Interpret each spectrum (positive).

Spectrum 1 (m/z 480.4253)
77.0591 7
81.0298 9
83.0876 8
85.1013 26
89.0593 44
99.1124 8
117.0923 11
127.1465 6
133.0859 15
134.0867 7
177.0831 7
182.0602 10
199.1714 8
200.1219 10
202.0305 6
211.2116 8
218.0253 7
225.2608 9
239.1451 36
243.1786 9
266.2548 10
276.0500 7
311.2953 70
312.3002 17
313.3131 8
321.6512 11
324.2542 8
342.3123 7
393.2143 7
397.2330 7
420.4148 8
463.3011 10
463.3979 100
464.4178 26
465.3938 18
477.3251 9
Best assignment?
Ion formula probably C26H58NO6+. This scan alone may not settle the call. Eluted at 7.9 min.

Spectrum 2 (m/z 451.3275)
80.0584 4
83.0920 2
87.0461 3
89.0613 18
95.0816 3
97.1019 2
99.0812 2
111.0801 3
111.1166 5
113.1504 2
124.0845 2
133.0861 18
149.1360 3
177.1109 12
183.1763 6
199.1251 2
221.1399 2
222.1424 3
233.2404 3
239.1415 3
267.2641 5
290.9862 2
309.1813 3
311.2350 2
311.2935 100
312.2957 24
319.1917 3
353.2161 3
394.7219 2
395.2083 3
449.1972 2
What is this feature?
Tentative formulas, best first: C23H47O8+ (score 0.18, explains 36%). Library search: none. Eluted at 7.9 min.

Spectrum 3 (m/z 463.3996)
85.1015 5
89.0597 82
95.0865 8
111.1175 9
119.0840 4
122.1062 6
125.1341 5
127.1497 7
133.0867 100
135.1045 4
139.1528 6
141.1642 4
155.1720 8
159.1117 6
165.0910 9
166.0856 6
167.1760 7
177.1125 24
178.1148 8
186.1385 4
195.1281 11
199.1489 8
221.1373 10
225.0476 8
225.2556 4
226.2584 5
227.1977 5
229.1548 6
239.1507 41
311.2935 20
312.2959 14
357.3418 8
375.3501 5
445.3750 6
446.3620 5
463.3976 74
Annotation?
C26H55O6+; most likely C26H54O6 as [M+H]+. No structure assigned. Eluted at 7.9 min.

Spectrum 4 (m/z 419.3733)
85.1008 9 C6H13+
89.0598 44
90.0665 2
91.0754 2
97.0999 2
107.0695 6 C4H11O3+
111.1159 2
117.0937 4
127.1592 2
133.0855 48
133.1621 3
135.1069 2
141.1630 5 C10H21+
151.0981 5
155.1776 4
177.1117 6
178.1146 2
183.2107 2
195.1234 70
196.1269 3
225.2569 3 C16H33+
242.0128 2
283.2700 2
313.3090 5 C20H41O2+
375.3437 1
376.3487 2
419.3745 100 precursor
Annotation?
The ion is C24H51O5+. Eluted at 7.9 min.

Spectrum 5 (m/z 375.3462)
85.1010 18 C6H13+
87.0462 3
89.0606 58
90.0618 8
99.1167 4
107.0712 5
113.1371 5
127.1476 3
133.0877 28
140.0347 4
151.0957 100 C6H15O4+
152.1028 4
155.1811 11
225.2801 3
239.1774 4
256.9945 5
307.1822 4
313.3097 6 C20H41O2+
326.3387 2
355.2652 3
359.3093 3
375.3477 28 precursor
What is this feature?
C22H47O4+; most likely C22H46O4 as [M+H]+. No structure assigned. This scan alone may not settle the call. Eluted at 7.9 min.
Ranked candidates for C22H46O4 [M+H]+: 2-[2-(2-hexadecoxyethoxy)ethoxy]ethanol, CCCCCCCCCCCCCCCCOCCOCCOCCO 0.28; 2-[2-(2-hexadecan-6-yloxyethoxy)ethoxy]ethanol, CCCCCCCCCCC(CCCCC)OCCOCCOCCO 0.03; not listed 0.69

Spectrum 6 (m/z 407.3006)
89.0595 14 C4H9O2+
90.0622 9
97.0997 8
105.0425 8
111.1152 7
123.1114 7
131.0745 6
133.0853 29
140.1562 11
177.1181 22
267.2649 6
268.2669 5
273.1684 8
277.2379 6
303.2714 6
311.2946 100 C20H39O2+
318.3166 7
325.0726 6
328.1460 5
363.3000 8
388.1963 5
405.3297 8
What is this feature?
Ion formula probably C21H43O7+. This scan alone may not settle the call. Eluted at 8.0 min.

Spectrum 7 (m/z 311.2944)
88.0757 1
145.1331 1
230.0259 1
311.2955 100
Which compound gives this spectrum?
Ion formula probably C20H39O2+. Eluted at 8.0 min.

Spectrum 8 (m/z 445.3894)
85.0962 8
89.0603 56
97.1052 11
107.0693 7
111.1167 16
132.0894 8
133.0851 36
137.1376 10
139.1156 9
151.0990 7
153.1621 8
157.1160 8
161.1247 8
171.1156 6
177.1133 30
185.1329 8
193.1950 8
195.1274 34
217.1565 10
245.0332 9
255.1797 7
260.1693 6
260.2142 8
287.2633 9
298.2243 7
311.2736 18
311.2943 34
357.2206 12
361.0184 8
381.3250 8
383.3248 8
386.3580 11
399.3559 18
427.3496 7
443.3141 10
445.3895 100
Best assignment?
Ion formula probably C26H53O5+. Another ion of the same compound would help confirm this. Eluted at 8.0 min.

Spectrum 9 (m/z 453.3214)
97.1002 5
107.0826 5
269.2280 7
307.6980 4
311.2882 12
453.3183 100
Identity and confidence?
Ion formula probably C26H45O6+. This scan alone may not settle the call. Eluted at 8.0 min.

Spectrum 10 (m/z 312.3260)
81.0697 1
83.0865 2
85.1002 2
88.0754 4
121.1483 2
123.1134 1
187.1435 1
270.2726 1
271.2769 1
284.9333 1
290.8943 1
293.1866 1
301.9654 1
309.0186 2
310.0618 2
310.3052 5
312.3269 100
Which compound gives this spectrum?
The ion is C20H42NO+. This scan alone may not settle the call. Eluted at 8.0 min.

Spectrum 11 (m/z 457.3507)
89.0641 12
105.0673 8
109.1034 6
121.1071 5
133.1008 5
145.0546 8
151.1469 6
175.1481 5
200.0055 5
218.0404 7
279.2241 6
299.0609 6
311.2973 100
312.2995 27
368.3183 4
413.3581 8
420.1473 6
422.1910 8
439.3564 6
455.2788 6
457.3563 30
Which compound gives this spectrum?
Ion formula probably C26H49O6+. This scan alone may not settle the call. Eluted at 8.0 min.

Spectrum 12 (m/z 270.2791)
83.0855 2 C6H11+
84.0804 7 C5H10N+
85.1030 2
95.0828 2
97.1005 5 C7H13+
238.2466 2
252.2699 2
267.2681 2
268.3091 2
270.2792 100 precursor
What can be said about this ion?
The ion is C17H36NO+. This scan alone may not settle the call. Eluted at 8.1 min.
Ranked candidates for C17H35NO [M+H]+: Capsi-amide, CC(=O)NCCCCCCCCCCCCC(C)C 0.32; not listed 0.68

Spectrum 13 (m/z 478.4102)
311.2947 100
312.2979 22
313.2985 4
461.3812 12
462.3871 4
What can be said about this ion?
The ion is C26H56NO6+. Much of the strong signal is not assigned to this ion. Eluted at 8.1 min.

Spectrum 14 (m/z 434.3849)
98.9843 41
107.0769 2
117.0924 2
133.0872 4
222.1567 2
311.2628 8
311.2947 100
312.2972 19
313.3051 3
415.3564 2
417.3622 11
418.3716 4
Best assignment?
The ion is C24H52NO5+. Much of the strong signal is not assigned to this ion. Eluted at 8.2 min.

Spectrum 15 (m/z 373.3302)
81.0716 4
85.1014 5 C6H13+
89.0601 4
95.0884 3
97.1010 9 C7H13+
125.0906 5
132.0822 4
139.1429 4
166.0770 3
190.0812 4
229.0016 3
278.9778 3
285.0151 14
286.0150 4
286.9984 5
297.2586 3
311.2940 100 C20H39O2+
312.3015 25
313.3033 4
345.2574 3
354.3217 3
355.0732 11
356.0632 3
357.0727 6
371.2047 3
What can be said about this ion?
C22H45O4+; most likely C22H44O4 as [M+H]+. No structure assigned. This scan alone may not settle the call. Eluted at 8.2 min.
Ranked candidates for C22H44O4 [M+H]+: 2-(2-hydroxyethoxy)ethyl octadecanoate, CCCCCCCCCCCCCCCCCC(=O)OCCOCCO 0.30; 2-(2-hydroxyethoxy)ethyl 16-methylheptadecanoate, CC(C)CCCCCCCCCCCCCCC(=O)OCCOCCO 0.07; 2-(2-hydroxyethoxy)ethyl 2-octyldecanoate, CCCCCCCCC(CCCCCCCC)C(=O)OCCOCCO 0.07; not listed 0.56

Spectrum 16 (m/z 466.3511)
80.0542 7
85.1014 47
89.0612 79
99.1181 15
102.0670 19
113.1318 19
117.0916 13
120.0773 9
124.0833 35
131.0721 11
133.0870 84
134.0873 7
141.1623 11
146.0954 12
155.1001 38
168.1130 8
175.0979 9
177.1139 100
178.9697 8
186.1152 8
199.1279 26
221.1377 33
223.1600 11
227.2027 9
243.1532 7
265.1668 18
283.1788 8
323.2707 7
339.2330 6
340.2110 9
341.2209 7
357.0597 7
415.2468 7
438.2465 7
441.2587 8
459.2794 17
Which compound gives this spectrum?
Ion formula probably C27H48NO5+. This scan alone may not settle the call. Eluted at 8.2 min.

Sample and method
Source: Homo sapiens
Acquired on: maXis
Study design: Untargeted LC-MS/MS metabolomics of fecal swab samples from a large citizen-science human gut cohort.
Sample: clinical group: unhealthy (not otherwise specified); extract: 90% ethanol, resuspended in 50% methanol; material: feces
Project: AmericanGut3K dataset
